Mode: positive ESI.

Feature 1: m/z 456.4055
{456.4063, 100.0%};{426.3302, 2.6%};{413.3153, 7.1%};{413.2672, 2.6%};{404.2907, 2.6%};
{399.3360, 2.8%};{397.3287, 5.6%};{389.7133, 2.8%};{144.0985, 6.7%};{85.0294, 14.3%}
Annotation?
Best ion formula, uncertain: C27H54NO4+. Retention time: 10.4 min.

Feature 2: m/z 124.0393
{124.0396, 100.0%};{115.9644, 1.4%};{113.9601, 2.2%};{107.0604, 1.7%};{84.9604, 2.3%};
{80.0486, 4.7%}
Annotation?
Tentatively nicotinic acid, O=C(O)c1cccnc1 (C6H5NO2, [M+H]+). Retention time: 10.5 min.

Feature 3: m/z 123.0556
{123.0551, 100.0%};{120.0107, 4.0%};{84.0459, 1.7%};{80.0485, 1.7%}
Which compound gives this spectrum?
Ion formula C6H7N2O+; adduct and structure open. A better scan would help confirm this. Retention time: 10.7 min.

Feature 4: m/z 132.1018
{132.1030, 89.8%} "precursor";{122.0131, 8.7%};{120.0184, 8.3%};{116.9709, 8.0%};{115.9498, 4.7%};
{112.0152, 6.9%};{111.0205, 7.8%};{98.0205, 5.7%};{97.0114, 6.1%};{86.0961, 100.0%} "C5H12N+"
What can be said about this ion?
[M+H]+ of C6H13NO2; a weak lead is Leucine, CC(C)CC(N)C(=O)O or something close to it. Likely class: Carboxylic acids and derivatives. A better scan would help confirm this. Retention time: 10.7 min.
Ranked candidates for C6H13NO2 [M+H]+: 0.53 Leucine, CC(C)CC(N)C(=O)O | 0.08 Isoleucine, CCC(C)C(N)C(=O)O | 0.39 none of these

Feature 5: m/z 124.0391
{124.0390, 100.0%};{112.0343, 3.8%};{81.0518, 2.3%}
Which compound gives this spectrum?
Ion formula C6H6NO2+; adduct and structure open. A better scan would help confirm this. Retention time: 10.7 min.

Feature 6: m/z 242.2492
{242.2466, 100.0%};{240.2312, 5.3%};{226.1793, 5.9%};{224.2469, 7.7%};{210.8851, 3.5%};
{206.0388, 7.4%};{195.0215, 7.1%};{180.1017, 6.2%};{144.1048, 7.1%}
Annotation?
Best ion formula, uncertain: C15H32NO+. A better scan would help confirm this. Retention time: 10.9 min.

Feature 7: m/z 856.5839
{856.5834, 100.0%} "precursor";{799.5121, 4.4%};{798.5123, 13.9%};{797.5096, 28.7%} "C45H75NaO8P+";{674.5229, 15.9%};
{673.5178, 37.2%};{651.5320, 7.9%};{184.0728, 5.6%};{146.9820, 15.9%} "C2H5NaO4P+";{86.0987, 4.0%}
What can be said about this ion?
Tentatively the lipid PC 40:6 (C48H84NO8P, [M+Na]+). Retention time: 10.9 min.

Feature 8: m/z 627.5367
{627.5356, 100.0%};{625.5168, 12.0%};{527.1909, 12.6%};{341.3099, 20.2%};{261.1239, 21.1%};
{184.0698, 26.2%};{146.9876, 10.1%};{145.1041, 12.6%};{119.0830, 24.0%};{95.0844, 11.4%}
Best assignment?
No confident formula. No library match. Retention time: 11.0 min.

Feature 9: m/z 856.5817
{856.5839, 100.0%} "precursor";{798.5108, 18.7%};{797.5067, 25.7%} "C45H75NaO8P+";{675.5122, 9.1%};{674.5237, 18.9%};
{673.5157, 47.7%};{651.5341, 18.9%};{283.0202, 10.3%};{184.0707, 17.1%};{146.9836, 16.4%} "C4H4O4P+"
What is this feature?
Likely formula C48H84NO8P ([M+Na]+, ion C48H84NNaO8P+). Likely class: Glycerophospholipids. Retention time: 11.1 min.

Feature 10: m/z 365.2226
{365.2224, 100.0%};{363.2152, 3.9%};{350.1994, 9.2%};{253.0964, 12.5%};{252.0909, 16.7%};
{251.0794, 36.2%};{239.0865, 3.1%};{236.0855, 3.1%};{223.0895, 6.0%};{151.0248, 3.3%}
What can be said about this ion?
Best ion formula, uncertain: C23H29N2O2+. A better scan would help confirm this. Retention time: 11.1 min.

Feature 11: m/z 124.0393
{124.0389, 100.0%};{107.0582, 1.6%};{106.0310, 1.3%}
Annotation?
Best ion formula, uncertain: C6H6NO2+. A better scan would help confirm this. Retention time: 11.3 min.

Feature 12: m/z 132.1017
{132.1013, 82.5%} "precursor";{122.0402, 6.5%};{121.9659, 8.8%};{120.0222, 7.0%};{112.0181, 5.7%};
{111.0205, 18.5%};{109.0190, 6.9%};{100.0088, 6.9%};{87.1071, 5.7%};{86.0966, 100.0%} "C5H12N+"
Identity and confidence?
[M+H]+ of C6H13NO2; a weak lead is Leucine, CC(C)CC(N)C(=O)O or something close to it. Likely class: Carboxylic acids and derivatives. A better scan would help confirm this. Retention time: 11.3 min.
Ranked candidates for C6H13NO2 [M+H]+: 0.58 Leucine, CC(C)CC(N)C(=O)O | 0.08 Isoleucine, CCC(C)C(N)C(=O)O | 0.34 none of these

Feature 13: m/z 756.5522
{756.5526, 52.8%} "precursor";{697.4766, 9.8%} "C39H70O8P+";{574.4888, 6.1%};{573.4852, 4.8%} "C37H65O4+";{185.0765, 4.3%};
{184.0736, 100.0%} "C5H15NO4P+";{146.9807, 14.8%}
Best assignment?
Likely formula C42H78NO8P ([M+H]+, ion C42H79NO8P+). Likely class: Glycerophospholipids. Retention time: 11.3 min.

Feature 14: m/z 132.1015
{132.1023, 100.0%} "precursor";{121.9687, 5.9%};{112.0181, 7.8%};{111.0196, 14.3%};{97.0100, 6.6%};
{88.9543, 3.3%};{88.0756, 4.6%} "C4H10NO+";{88.0035, 8.1%};{86.0969, 54.5%} "C5H12N+";{78.9975, 3.9%}
Annotation?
Likely formula C6H13NO2 ([M+H]+, ion C6H14NO2+). Likely class: Carboxylic acids and derivatives. A better scan would help confirm this. Retention time: 11.3 min.
Ranked candidates for C6H13NO2 [M+H]+: 0.30 Leucine, CC(C)CC(N)C(=O)O | 0.06 2-(propylamino)propanoic acid, CCCNC(C)C(=O)O | 0.03 2-(propan-2-ylamino)propanoic acid, CC(C)NC(C)C(=O)O | 0.03 Isoleucine, CCC(C)C(N)C(=O)O | 0.58 none of these

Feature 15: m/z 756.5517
{756.5514, 100.0%};{698.4815, 13.0%};{697.4800, 17.5%} "C39H70O8P+";{574.4877, 6.5%};{573.4839, 23.9%};
{552.5086, 7.3%};{551.4999, 11.6%} "C35H67O4+";{185.0762, 7.4%};{184.0738, 97.5%} "C5H15NO4P+";{146.9827, 29.0%}
What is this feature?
Likely formula C42H78NO8P ([M+H]+, ion C42H79NO8P+). Likely class: Glycerophospholipids. Retention time: 11.4 min.

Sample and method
Source: Mus musculus
Mass spectrometer: maXis
Sample metadata: health: autism spectrum disorder model
Data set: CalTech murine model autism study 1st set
